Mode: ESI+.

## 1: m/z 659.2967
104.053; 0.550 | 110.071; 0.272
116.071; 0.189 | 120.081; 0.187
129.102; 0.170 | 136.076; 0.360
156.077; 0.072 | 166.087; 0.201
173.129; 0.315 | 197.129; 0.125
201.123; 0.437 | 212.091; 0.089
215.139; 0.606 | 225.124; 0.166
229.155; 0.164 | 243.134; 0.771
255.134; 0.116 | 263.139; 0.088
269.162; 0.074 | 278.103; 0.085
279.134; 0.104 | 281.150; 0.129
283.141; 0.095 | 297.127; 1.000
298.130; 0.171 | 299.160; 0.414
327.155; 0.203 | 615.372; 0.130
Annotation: Likely formula C29H46N4O11S ([M+H]+, ion C29H47N4O11S+). It comes off at 201 s.
Peak assignments: 104.053 = C4H10NS+; 110.071 = C5H8N3+; 116.071 = C5H10NO2+; 156.077 = C6H10N3O2+; 166.087 = C9H12NO2+; 173.129 = C8H17N2O2+; 197.129 = C10H17N2O2+; 201.123 = C9H17N2O3+; 212.091 = C10H14NO4+; 215.139 = C10H19N2O3+; 225.124 = C11H17N2O3+; 229.155 = C11H21N2O3+; 243.134 = C11H19N2O4+; 255.134 = C12H19N2O4+; 263.139 = C14H19N2O3+; 269.162 = C12H21N4O3+; 278.103 = C14H16NO5+; 279.134 = C14H19N2O4+; 281.150 = C14H21N2O4+; 283.141 = C12H19N4O4+; 299.160 = C14H23N2O5+; 327.155 = C15H23N2O6+

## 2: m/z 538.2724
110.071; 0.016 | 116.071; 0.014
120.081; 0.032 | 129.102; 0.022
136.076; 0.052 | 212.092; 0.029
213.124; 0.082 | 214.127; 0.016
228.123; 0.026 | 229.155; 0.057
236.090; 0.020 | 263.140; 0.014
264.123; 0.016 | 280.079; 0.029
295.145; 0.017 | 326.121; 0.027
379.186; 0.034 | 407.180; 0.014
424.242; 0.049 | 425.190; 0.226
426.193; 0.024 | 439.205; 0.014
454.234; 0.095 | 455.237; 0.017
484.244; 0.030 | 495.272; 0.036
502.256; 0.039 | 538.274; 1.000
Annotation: Tentative composition C24H41N3NaO9+. Another ion of the same compound would help confirm this. It comes off at 209 s.
Peak assignments: 110.071 = C5H8N3+; 116.071 = C5H10NO2+; 212.092 = C10H14NO4+; 213.124 = C10H17N2O3+; 228.123 = C11H18NO4+; 229.155 = C11H21N2O3+; 236.090 = C10H15NNaO4+; 263.140 = C14H19N2O3+; 264.123 = C14H18NO4+; 280.079 = C11H15NNaO6+; 295.145 = C18H19N2O2+; 379.186 = C19H27N2O6+; 407.180 = C18H28N2NaO7+; 424.242 = C19H35N3NaO6+; 425.190 = C18H30N2NaO8+; 439.205 = C19H32N2NaO8+ loss of C5H9NO; 538.274 = C24H41N3NaO9+ precursor

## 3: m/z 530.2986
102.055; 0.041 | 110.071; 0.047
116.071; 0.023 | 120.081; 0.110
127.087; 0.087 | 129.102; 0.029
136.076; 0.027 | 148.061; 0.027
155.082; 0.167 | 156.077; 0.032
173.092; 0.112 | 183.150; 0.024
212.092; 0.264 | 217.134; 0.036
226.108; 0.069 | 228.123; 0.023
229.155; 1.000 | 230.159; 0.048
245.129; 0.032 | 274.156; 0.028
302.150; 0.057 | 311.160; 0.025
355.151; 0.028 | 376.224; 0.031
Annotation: [M+H]+ of C27H39N5O6; a weak lead is CCC(C)C(NC(=O)C1CCCN1C(=O)C(Cc1ccccc1)NC(=O)C1CCCN1C(=O)CN)C(=O)O or something close to it. It comes off at 207 s.
Peak assignments: 102.055 = C4H8NO2+; 110.071 = C5H8N3+; 127.087 = C6H11N2O+; 155.082 = C7H11N2O2+; 173.092 = C7H13N2O3+; 212.092 = C10H14NO4+; 226.108 = C11H16NO4+; 229.155 = C11H21N2O3+; 302.150 = C16H20N3O3+

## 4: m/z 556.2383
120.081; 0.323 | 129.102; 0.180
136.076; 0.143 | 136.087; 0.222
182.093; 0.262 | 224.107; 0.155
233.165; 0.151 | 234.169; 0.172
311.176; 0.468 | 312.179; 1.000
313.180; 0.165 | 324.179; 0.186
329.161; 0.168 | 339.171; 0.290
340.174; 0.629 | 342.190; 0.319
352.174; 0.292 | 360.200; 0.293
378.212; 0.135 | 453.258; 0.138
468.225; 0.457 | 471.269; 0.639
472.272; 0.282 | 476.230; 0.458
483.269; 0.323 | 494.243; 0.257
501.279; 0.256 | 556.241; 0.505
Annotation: No annotation. It comes off at 208 s.

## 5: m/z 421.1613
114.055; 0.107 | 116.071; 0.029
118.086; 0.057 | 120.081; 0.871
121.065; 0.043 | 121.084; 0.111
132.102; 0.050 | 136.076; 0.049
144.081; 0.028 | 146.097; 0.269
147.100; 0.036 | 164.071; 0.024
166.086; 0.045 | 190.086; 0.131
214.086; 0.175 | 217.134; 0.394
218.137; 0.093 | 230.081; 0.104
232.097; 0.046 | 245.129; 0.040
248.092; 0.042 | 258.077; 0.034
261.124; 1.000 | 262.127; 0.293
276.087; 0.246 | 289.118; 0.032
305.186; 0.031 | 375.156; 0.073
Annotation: Likely formula C20H24N2O8 ([M+H]+, ion C20H25N2O8+). It comes off at 203 s.
Peak assignments: 114.055 = C5H8NO2+; 118.086 = C5H12NO2+; 121.065 = C8H9O+; 132.102 = C6H14NO2+; 146.097 = C10H12N+; 166.086 = C9H12NO2+; 190.086 = C11H12NO2+; 214.086 = C13H12NO2+; 217.134 = C13H17N2O+; 230.081 = C13H12NO3+; 232.097 = C13H14NO3+; 245.129 = C14H17N2O2+; 248.092 = C13H14NO4+; 261.124 = C14H17N2O3+; 276.087 = C14H14NO5+; 375.156 = C19H23N2O6+ loss of CH2O2

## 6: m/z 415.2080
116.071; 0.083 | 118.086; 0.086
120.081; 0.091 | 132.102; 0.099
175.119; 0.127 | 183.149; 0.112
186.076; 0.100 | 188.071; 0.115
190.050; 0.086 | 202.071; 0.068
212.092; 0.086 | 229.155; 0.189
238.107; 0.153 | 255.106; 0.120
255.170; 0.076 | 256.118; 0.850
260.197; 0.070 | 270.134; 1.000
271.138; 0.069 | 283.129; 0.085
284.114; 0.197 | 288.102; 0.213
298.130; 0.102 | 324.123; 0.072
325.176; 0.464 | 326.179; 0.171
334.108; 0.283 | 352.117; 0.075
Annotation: Likely formula C19H30N2O8 ([M+H]+, ion C19H31N2O8+). It comes off at 203 s.
Peak assignments: 116.071 = C5H10NO2+; 118.086 = C5H12NO2+; 132.102 = C6H14NO2+; 183.149 = C10H19N2O+; 186.076 = C8H12NO4+; 188.071 = C11H10NO2+; 190.050 = C10H8NO3+; 202.071 = C8H12NO5+; 212.092 = C10H14NO4+; 229.155 = C11H21N2O3+; 238.107 = C12H16NO4+; 255.170 = C13H23N2O3+; 256.118 = C12H18NO5+; 270.134 = C13H20NO5+; 283.129 = C13H19N2O5+; 284.114 = C13H18NO6+; 325.176 = C16H25N2O5+ loss of C3H6O3

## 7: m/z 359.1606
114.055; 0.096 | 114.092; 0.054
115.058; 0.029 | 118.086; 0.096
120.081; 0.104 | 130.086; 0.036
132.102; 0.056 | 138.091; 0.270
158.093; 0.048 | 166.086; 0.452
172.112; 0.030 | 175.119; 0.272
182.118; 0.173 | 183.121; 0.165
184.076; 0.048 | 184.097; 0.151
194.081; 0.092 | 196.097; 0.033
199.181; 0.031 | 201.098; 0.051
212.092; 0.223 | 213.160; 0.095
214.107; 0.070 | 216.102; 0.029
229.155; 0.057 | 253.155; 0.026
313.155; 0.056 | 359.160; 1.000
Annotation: Likely formula C19H22N2O5 ([M+H]+, ion C19H23N2O5+). It comes off at 209 s.
Peak assignments: 114.055 = C5H8NO2+; 114.092 = C6H12NO+; 118.086 = C5H12NO2+; 130.086 = C6H12NO2+; 132.102 = C6H14NO2+; 138.091 = C8H12NO+; 166.086 = C9H12NO2+; 172.112 = C12H14N+; 182.118 = C10H16NO2+; 184.076 = C12H10NO+; 184.097 = C9H14NO3+; 194.081 = C10H12NO3+; 196.097 = C10H14NO3+; 212.092 = C10H14NO4+; 214.107 = C10H16NO4+; 216.102 = C13H14NO2+; 313.155 = C18H21N2O3+ loss of CH2O2; 359.160 = C19H23N2O5+ precursor

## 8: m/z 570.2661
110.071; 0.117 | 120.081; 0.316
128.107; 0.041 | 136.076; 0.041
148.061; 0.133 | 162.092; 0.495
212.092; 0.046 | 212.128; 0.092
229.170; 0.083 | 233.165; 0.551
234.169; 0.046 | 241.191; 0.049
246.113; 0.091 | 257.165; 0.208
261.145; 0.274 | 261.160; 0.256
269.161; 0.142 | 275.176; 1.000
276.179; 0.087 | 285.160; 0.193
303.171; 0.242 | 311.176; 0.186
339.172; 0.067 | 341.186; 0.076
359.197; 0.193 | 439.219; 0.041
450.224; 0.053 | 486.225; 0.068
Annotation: Fragments with one fitting formula: 148.061 C5H10NO4+, 110.071 C5H8N3+. Ranked ion formulas (unconfirmed): C26H40N3O11+ (93% of fragment height). It comes off at 201 s.

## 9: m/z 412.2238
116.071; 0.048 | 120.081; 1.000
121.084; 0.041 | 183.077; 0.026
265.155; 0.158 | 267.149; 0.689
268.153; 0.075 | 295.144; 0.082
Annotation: Likely Phe-Phe-Val, CC(C)C(NC(=O)C(Cc1ccccc1)NC(=O)C(N)Cc1ccccc1)C(=O)O or a close isomer (C23H29N3O4, [M+H]+). Class: Carboxylic acids and derivatives. It comes off at 200 s.
Peak assignments: 116.071 = C5H10NO2+; 265.155 = C14H21N2O3+; 267.149 = C17H19N2O+; 295.144 = C18H19N2O2+
Ranked candidates for C23H29N3O4 [M+H]+: Phe-Phe-Val, CC(C)C(NC(=O)C(Cc1ccccc1)NC(=O)C(N)Cc1ccccc1)C(=O)O, p=72%; other, p=28%

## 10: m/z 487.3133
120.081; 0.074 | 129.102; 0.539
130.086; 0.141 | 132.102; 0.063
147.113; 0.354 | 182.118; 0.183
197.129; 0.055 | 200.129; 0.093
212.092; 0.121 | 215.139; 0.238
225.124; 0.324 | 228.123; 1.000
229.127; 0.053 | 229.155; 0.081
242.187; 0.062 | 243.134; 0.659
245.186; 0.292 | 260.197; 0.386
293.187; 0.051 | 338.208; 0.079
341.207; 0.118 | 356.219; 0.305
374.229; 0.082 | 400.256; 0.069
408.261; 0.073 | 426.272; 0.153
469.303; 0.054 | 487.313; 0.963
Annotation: Likely formula C23H42N4O7 ([M+H]+, ion C23H43N4O7+). It comes off at 203 s.
Peak assignments: 130.086 = C6H12NO2+; 132.102 = C6H14NO2+; 147.113 = C6H15N2O2+; 182.118 = C10H16NO2+; 197.129 = C10H17N2O2+; 200.129 = C10H18NO3+; 212.092 = C10H14NO4+; 215.139 = C10H19N2O3+; 225.124 = C11H17N2O3+; 228.123 = C11H18NO4+; 229.155 = C11H21N2O3+; 242.187 = C12H24N3O2+; 243.134 = C11H19N2O4+; 245.186 = C12H25N2O3+; 260.197 = C12H26N3O3+; 293.187 = C16H25N2O3+; 338.208 = C17H28N3O4+; 341.207 = C17H29N2O5+; 356.219 = C17H30N3O5+; 374.229 = C17H32N3O6+; 426.272 = C22H38N2O6+•; 469.303 = C23H41N4O6+ loss of H2O; 487.313 = C23H43N4O7+ precursor

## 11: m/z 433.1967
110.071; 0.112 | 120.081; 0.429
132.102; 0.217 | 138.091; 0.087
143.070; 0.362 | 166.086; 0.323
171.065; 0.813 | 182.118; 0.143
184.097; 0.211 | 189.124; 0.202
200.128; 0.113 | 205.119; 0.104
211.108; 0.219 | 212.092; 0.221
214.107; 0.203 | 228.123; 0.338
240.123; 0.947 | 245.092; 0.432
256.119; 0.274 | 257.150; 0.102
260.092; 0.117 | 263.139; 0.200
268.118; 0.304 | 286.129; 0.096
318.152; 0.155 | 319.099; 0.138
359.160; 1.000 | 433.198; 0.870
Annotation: Likely formula C22H28N2O7 ([M+H]+, ion C22H29N2O7+). It comes off at 208 s.
Peak assignments: 132.102 = C6H14NO2+; 138.091 = C8H12NO+; 143.070 = C7H11O3+; 166.086 = C9H12NO2+; 171.065 = C8H11O4+; 182.118 = C10H16NO2+; 184.097 = C9H14NO3+; 189.124 = C8H17N2O3+; 200.128 = C10H18NO3+; 205.119 = C8H17N2O4+; 211.108 = C10H15N2O3+; 212.092 = C10H14NO4+; 214.107 = C10H16NO4+; 228.123 = C11H18NO4+; 240.123 = C12H18NO4+; 245.092 = C13H13N2O3+; 256.119 = C12H18NO5+; 257.150 = C12H21N2O4+; 260.092 = C14H14NO4+; 263.139 = C14H19N2O3+; 268.118 = C13H18NO5+; 286.129 = C13H20NO6+; 359.160 = C19H23N2O5+ loss of C3H6O2; 433.198 = C22H29N2O7+ precursor

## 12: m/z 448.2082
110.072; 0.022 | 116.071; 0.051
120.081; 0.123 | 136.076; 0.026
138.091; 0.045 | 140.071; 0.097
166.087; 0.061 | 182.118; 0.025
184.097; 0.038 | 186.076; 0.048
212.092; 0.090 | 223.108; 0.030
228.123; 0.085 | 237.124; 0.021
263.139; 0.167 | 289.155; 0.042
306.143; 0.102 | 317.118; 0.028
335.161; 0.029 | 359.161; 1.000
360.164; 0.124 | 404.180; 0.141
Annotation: Likely formula C22H29N3O7 ([M+H]+, ion C22H30N3O7+). It comes off at 204 s.
Peak assignments: 116.071 = C5H10NO2+; 138.091 = C8H12NO+; 140.071 = C7H10NO2+; 166.087 = C9H12NO2+; 186.076 = C8H12NO4+; 212.092 = C10H14NO4+; 228.123 = C11H18NO4+; 263.139 = C14H19N2O3+; 289.155 = C16H21N2O3+; 359.161 = C19H23N2O5+ loss of C3H7NO2

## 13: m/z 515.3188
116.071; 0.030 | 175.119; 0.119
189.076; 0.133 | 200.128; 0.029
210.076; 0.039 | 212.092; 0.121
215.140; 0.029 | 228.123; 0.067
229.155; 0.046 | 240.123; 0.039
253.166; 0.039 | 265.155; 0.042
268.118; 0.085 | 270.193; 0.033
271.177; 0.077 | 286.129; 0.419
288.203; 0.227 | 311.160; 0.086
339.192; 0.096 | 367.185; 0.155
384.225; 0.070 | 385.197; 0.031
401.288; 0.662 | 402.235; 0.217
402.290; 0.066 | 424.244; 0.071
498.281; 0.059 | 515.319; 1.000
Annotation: Likely formula C23H42N6O7 ([M+H]+, ion C23H43N6O7+). It comes off at 208 s.
Peak assignments: 116.071 = C5H10NO2+; 175.119 = C6H15N4O2+; 189.076 = C8H13O5+; 200.128 = C10H18NO3+; 210.076 = C10H12NO4+; 212.092 = C10H14NO4+; 215.140 = C10H19N2O3+; 228.123 = C11H18NO4+; 229.155 = C11H21N2O3+; 240.123 = C12H18NO4+; 253.166 = C12H21N4O2+; 265.155 = C14H21N2O3+; 268.118 = C13H18NO5+; 270.193 = C12H24N5O2+; 271.177 = C12H23N4O3+; 286.129 = C13H20NO6+; 288.203 = C12H26N5O3+; 311.160 = C15H23N2O5+; 339.192 = C17H27N2O5+; 384.225 = C17H30N5O5+; 385.197 = C18H29N2O7+; 401.288 = C18H37N6O4+; 402.235 = C17H32N5O6+; 424.244 = C21H34N3O6+ loss of C2H9N3O; 515.319 = C23H43N6O7+ precursor

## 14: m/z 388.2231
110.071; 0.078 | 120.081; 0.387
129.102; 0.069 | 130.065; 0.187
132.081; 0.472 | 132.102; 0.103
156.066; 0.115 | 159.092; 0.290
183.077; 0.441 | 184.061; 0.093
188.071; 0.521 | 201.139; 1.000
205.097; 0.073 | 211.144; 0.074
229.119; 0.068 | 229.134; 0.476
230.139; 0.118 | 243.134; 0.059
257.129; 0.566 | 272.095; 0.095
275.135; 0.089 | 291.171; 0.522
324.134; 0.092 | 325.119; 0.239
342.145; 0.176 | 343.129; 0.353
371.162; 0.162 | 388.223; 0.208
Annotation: Likely formula C21H29N3O4 ([M+H]+, ion C21H30N3O4+). This scan alone may not settle the call. It comes off at 208 s.
Peak assignments: 110.071 = C5H8N3+; 130.065 = C9H8N+; 132.081 = C9H10N+; 132.102 = C6H14NO2+; 156.066 = C7H10NO3+; 159.092 = C10H11N2+; 183.077 = C8H11N2O3+; 184.061 = C8H10NO4+; 188.071 = C11H10NO2+; 201.139 = C13H17N2+; 205.097 = C11H13N2O2+; 211.144 = C11H19N2O2+; 229.119 = C10H17N2O4+; 229.134 = C14H17N2O+; 243.134 = C11H19N2O4+; 257.129 = C15H17N2O2+; 291.171 = C16H23N2O3+ loss of C5H7NO; 388.223 = C21H30N3O4+ precursor

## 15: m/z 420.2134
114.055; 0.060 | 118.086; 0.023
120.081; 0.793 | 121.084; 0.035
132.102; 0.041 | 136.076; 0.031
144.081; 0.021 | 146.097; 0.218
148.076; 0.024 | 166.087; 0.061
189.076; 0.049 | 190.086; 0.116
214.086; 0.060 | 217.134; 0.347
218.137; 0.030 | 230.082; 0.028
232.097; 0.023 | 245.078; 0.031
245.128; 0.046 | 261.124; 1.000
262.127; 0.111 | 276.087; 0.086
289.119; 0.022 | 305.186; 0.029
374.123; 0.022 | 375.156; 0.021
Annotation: Likely formula C21H29N3O6 ([M+H]+, ion C21H30N3O6+). It comes off at 204 s.
Peak assignments: 114.055 = C5H8NO2+; 132.102 = C6H14NO2+; 146.097 = C10H12N+; 166.087 = C9H12NO2+; 189.076 = C8H13O5+; 190.086 = C11H12NO2+; 214.086 = C13H12NO2+; 217.134 = C13H17N2O+; 245.128 = C14H17N2O2+; 261.124 = C14H17N2O3+; 276.087 = C14H14NO5+

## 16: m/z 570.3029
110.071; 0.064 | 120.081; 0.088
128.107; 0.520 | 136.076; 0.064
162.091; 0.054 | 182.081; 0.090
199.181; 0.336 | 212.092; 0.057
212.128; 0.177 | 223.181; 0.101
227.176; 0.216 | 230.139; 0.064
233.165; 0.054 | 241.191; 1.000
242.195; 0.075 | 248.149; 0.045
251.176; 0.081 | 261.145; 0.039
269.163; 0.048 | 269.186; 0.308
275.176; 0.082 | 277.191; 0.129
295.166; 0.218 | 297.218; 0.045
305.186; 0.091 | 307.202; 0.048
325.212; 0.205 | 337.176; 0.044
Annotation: Fragments with one fitting formula: 128.107 C7H14NO+, 110.071 C5H8N3+. Ranked ion formulas (unconfirmed): C27H44N3O10+ (97% of fragment height). It comes off at 203 s.

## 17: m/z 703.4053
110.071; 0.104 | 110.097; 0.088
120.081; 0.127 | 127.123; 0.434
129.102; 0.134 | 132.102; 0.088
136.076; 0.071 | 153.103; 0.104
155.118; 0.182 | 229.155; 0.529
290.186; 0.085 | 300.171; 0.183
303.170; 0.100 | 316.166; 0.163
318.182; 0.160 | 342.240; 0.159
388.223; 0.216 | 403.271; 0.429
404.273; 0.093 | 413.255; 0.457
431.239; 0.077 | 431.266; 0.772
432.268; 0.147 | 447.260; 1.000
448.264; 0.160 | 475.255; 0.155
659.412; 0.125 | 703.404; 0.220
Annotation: Fragments with one fitting formula: 155.118 C8H15N2O+, 153.103 C8H13N2O+, 132.102 C6H14NO2+, 127.123 C7H15N2+, 110.097 C7H12N+, 110.071 C5H8N3+. It comes off at 207 s.

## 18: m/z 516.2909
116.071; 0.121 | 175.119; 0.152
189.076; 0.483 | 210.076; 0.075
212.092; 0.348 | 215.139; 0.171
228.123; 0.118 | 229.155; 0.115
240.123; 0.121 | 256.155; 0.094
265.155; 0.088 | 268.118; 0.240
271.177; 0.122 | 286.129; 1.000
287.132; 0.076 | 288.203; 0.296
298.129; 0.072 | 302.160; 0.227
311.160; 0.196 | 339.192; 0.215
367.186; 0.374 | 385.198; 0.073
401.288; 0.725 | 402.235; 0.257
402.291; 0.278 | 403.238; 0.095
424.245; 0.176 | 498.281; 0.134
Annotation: Likely formula C24H41N3O9 ([M+H]+, ion C24H42N3O9+). It comes off at 207 s.
Peak assignments: 116.071 = C5H10NO2+; 189.076 = C8H13O5+; 210.076 = C10H12NO4+; 212.092 = C10H14NO4+; 215.139 = C10H19N2O3+; 228.123 = C11H18NO4+; 229.155 = C11H21N2O3+; 240.123 = C12H18NO4+; 256.155 = C13H22NO4+; 265.155 = C14H21N2O3+; 268.118 = C13H18NO5+; 286.129 = C13H20NO6+; 298.129 = C14H20NO6+; 302.160 = C14H24NO6+; 311.160 = C15H23N2O5+; 339.192 = C17H27N2O5+; 367.186 = C18H27N2O6+; 385.198 = C18H29N2O7+; 402.235 = C19H34N2O7+•; 424.245 = C21H34N3O6+ loss of C3H8O3; 498.281 = C24H40N3O8+ loss of H2O

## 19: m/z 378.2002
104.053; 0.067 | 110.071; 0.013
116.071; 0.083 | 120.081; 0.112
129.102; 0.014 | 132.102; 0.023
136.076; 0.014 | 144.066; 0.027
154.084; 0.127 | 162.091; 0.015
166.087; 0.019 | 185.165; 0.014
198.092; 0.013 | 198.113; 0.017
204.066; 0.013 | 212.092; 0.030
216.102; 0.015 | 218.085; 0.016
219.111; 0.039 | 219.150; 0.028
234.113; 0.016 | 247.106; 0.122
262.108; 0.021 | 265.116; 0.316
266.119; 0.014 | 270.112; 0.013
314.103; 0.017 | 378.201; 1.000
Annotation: Likely formula C17H29N3O5 ([M+Na]+, ion C17H29N3NaO5+). It comes off at 206 s.
Peak assignments: 110.071 = C5H8N3+; 116.071 = C5H10NO2+; 132.102 = C6H14NO2+; 144.066 = C6H10NO3+; 154.084 = C6H13NNaO2+; 162.091 = C10H12NO+; 166.087 = C9H12NO2+; 185.165 = C10H21N2O+; 198.092 = C13H12NO+; 198.113 = C10H16NO3+; 204.066 = C11H10NO3+; 212.092 = C10H14NO4+; 219.111 = C10H16N2NaO2+; 219.150 = C13H19N2O+; 234.113 = C13H16NO3+; 247.106 = C11H16N2NaO3+; 262.108 = C14H16NO4+; 265.116 = C11H18N2NaO4+; 378.201 = C17H29N3NaO5+ precursor
Ranked candidates for C17H29N3O5 [M+Na]+: CC(C)CC(NC(=O)C(CC(C)C)NC(=O)C1CCC(=O)N1)C(=O)O (in silico), p=5%; CCC(C)C(NC(=O)C1CCC(=O)N1)C(=O)NC(CC(C)C)C(=O)O (in silico), p=4%; CCC(C)C(NC(=O)C(NC(=O)C1CCC(=O)N1)C(C)CC)C(=O)O (in silico), p=3%; CCC(C)C(NC(=O)C(CC(C)C)NC(=O)C1CCC(=O)N1)C(=O)O (in silico), p=3%; other, p=85%

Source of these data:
Instrument: Q Exactive
Run type: medium control
Method: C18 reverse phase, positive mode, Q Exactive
Extract: methanol-water (1:1)
Study: Populus trees 153 microbial isolates
